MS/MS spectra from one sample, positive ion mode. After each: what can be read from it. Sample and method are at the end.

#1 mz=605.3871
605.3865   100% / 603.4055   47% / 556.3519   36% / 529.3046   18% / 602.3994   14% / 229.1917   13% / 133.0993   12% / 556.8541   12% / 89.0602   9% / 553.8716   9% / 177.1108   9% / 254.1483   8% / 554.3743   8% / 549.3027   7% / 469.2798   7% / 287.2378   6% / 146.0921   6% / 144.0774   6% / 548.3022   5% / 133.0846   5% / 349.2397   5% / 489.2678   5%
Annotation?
Composition C29H58NaO11+; not identified further. This ion alone may not settle the call. Retention time: 358 s.

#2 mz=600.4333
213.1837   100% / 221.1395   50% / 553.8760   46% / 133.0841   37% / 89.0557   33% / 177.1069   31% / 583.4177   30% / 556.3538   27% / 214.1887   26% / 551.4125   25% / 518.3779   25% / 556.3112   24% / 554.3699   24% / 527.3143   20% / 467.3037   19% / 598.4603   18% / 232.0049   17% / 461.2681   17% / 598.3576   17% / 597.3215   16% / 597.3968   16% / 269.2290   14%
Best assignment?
Composition C29H62NO11+; not identified further. This scan alone may not settle the call. Some main peaks are unassigned, so the spectrum may be mixed. Retention time: 358 s.

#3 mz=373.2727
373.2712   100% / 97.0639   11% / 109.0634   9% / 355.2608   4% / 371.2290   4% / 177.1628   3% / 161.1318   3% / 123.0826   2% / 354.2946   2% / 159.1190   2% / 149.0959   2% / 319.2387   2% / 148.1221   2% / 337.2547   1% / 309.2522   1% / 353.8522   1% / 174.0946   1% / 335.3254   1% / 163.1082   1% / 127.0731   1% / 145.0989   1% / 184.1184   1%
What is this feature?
Composition C24H37O3+; not identified further. Retention time: 358 s.

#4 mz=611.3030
611.3043   100% C29H48NaO12+ (precursor) / 609.3251   21% / 551.2803   16% C27H44NaO10+ / 491.2581   9% C25H40NaO8+ / 229.1911   6% / 549.3102   6% / 552.2830   5% / 431.2393   5% C23H36NaO6+ / 173.1288   3% / 608.3687   3% / 89.0588   3% C4H9O2+ / 133.0835   3% / 429.2633   2% C26H37O5+ / 221.1417   2% / 489.2782   2% C26H42NaO7+ / 133.0952   2% / 147.1123   2% / 201.1614   2% / 187.1476   2% C14H19+ / 371.2210   2% / 87.0428   2% C4H7O2+ / 188.1035   2%
Which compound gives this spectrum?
Ion C29H48NaO12+, likely [M+Na]+ of C29H48O12; structure open. This scan alone may not settle the call. Estimated probability 0.79. Retention time: 360 s.

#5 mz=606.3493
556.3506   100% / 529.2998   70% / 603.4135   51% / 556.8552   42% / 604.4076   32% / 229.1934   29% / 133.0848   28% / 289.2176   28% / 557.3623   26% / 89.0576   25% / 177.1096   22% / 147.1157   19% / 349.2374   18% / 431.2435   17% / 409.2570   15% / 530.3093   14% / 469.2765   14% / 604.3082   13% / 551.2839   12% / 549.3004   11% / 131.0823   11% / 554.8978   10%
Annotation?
Tentative composition C29H52NO12+. This scan alone may not settle the call. Retention time: 360 s.

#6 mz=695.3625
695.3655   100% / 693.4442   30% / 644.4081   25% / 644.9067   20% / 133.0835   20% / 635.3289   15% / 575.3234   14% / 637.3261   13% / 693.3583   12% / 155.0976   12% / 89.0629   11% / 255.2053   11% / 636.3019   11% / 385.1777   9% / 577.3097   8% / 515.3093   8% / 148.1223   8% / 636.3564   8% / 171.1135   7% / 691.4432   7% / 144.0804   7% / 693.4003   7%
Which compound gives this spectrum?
Tentative composition C36H55O13+. This scan alone may not settle the call. Some main peaks are unassigned, so the spectrum may be mixed. Retention time: 362 s.

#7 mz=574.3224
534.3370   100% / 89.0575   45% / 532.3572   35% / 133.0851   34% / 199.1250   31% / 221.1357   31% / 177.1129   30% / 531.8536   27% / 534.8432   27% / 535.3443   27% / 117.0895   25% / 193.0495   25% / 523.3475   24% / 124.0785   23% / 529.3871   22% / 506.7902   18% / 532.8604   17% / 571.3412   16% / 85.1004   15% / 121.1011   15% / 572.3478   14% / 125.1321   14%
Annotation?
Low-mass fragments fit 125.1321 C9H17+, 121.1011 C9H13+, 85.1004 C6H13+. Retention time: 362 s.

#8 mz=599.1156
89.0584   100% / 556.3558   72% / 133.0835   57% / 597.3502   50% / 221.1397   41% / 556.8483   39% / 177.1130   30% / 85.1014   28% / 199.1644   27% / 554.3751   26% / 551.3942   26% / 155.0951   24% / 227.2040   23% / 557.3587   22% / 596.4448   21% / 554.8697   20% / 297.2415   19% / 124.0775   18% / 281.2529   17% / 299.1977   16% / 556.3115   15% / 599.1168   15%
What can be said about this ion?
Tentative composition C30H24NaO12+. Some main peaks are unassigned, so the spectrum may be mixed. Retention time: 363 s.

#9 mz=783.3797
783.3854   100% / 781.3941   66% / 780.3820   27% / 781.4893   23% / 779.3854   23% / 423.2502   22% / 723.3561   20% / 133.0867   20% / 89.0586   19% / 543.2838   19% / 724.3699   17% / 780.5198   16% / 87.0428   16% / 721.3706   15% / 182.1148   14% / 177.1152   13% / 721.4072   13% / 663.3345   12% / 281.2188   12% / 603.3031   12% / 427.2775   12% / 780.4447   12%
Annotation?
Precursor loses C2H4O2 to 723.3561. Low-mass fragments fit 133.0867 C6H13O3+, 89.0586 C4H9O2+. Commonly read as 133.0867 (polyethylene glycol unit), 89.0586 (polyethylene glycol unit), though other structures fit. Retention time: 364 s.

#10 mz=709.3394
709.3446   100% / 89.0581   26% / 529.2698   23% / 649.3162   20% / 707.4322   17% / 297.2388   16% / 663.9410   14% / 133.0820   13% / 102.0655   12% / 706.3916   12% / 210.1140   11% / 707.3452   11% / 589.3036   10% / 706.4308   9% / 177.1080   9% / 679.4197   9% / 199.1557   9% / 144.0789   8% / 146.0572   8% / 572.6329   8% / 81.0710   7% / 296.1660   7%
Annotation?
Precursor loses C2H4O2 to 649.3162. Low-mass fragments fit 102.0655 C3H8N3O+. Retention time: 364 s.

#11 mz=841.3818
841.3868   100% C41H54N8NaO10+ (precursor) / 839.4000   49% / 781.3577   23% C39H50N8NaO8+ / 279.2094   10% / 779.4118   10% / 351.2830   9% / 131.0849   9% C10H11+ / 782.3605   9% / 601.2915   8% / 839.5117   8% / 281.2158   7% C10H26N8Na+ / 839.2200   7% / 280.2267   7% C17H30NO2+ / 837.5126   7% / 783.3895   7% C40H54N7NaO8+• / 339.2238   6% / 243.1511   6% / 539.2917   6% / 248.2103   6% / 779.3714   6% / 839.0204   6% / 514.9125   6%
What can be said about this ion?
Tentative composition C41H54N8NaO10+. This scan alone may not settle the call. Estimated probability 0.67. Retention time: 364 s.

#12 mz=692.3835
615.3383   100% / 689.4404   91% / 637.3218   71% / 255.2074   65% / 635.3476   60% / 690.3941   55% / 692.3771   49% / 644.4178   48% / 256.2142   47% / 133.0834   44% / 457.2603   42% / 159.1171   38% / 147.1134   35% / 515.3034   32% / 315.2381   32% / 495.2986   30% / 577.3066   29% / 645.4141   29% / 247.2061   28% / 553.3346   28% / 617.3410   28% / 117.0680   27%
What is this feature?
Tentative composition C33H58NO14+. This scan alone may not settle the call. Retention time: 365 s.

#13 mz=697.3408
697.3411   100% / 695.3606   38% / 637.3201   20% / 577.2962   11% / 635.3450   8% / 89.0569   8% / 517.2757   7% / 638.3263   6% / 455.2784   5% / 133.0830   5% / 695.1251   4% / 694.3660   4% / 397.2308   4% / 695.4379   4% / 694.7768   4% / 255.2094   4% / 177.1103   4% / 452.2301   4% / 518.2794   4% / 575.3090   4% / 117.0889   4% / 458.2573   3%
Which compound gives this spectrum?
Tentative composition C33H54NaO14+. This scan alone may not settle the call. Retention time: 365 s.

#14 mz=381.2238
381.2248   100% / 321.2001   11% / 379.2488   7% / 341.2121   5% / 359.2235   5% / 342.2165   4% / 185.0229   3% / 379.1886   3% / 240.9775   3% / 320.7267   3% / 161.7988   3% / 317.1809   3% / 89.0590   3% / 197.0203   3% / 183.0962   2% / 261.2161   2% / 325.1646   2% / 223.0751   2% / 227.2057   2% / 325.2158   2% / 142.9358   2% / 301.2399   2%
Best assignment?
Tentative composition C19H34NaO6+. This scan alone may not settle the call. Retention time: 366 s.

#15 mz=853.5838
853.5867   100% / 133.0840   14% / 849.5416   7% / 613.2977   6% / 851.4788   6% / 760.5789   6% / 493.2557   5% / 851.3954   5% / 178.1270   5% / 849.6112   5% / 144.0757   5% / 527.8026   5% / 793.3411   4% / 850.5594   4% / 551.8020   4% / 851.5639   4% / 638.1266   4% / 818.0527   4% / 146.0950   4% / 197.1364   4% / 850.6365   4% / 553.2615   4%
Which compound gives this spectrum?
Tentative composition C42H86NaO15+. This ion alone may not settle the call. Retention time: 367 s.

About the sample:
Organism: Homo sapiens
MS platform: maXis
Study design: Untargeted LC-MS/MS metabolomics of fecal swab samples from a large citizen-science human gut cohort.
Clinical group: healthy
Extract: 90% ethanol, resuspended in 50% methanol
Material: feces
Study: AmericanGut3K dataset
Keywords: Fecal
Accession: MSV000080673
